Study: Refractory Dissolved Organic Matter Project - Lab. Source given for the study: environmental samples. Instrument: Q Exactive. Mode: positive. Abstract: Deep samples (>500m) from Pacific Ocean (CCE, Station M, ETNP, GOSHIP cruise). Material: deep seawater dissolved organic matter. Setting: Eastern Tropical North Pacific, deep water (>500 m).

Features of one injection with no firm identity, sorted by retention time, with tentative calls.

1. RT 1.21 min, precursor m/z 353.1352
353.1344 → 999 precursor
335.1602 → 75
335.1226 → 281 C16H19N2O6+
335.0853 → 111
321.1078 → 48 C15H17N2O6+
317.1116 → 53 C16H17N2O5+
307.1276 → 155 C15H19N2O5+
307.0898 → 73
293.1138 → 71
289.1170 → 66 C15H17N2O4+
What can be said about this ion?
Best ion formula, uncertain: C16H21N2O7+. A better scan would help confirm this.

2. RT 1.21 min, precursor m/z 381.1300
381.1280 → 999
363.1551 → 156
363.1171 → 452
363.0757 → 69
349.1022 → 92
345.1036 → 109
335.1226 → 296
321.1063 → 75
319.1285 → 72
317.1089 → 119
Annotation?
Reads as metal adduct ion.

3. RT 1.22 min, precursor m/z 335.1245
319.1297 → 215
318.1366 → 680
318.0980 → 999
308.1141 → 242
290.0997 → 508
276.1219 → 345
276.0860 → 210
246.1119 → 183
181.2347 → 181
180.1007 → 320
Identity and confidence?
Best ion formula, uncertain: C17H15N6O2+.

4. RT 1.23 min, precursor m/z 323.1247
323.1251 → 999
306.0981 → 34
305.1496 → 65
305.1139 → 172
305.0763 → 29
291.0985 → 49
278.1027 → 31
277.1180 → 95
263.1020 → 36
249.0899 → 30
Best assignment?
Neutral losses: H2O to 305.1139, CH4O to 291.0985, CH2O2 to 277.1180, C2H4O2 to 263.1020.

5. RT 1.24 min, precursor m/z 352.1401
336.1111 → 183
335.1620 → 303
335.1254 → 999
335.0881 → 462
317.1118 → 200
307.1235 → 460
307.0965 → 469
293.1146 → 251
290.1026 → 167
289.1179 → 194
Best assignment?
No confident match or formula.

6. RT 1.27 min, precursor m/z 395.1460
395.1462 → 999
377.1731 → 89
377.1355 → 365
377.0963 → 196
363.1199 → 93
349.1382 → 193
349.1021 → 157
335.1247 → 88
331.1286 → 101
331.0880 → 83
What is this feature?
Reads as metal adduct ion.

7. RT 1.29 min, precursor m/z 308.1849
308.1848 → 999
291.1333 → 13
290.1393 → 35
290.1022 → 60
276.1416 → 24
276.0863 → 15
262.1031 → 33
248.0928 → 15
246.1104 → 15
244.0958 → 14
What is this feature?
Best ion formula, uncertain: C17H26NO4+. A better scan would help confirm this.

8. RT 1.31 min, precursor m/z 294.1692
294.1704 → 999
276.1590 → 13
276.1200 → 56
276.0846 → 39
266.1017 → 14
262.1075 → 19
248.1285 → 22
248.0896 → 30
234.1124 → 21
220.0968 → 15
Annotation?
Reads as metal adduct ion. A better scan would help confirm this.
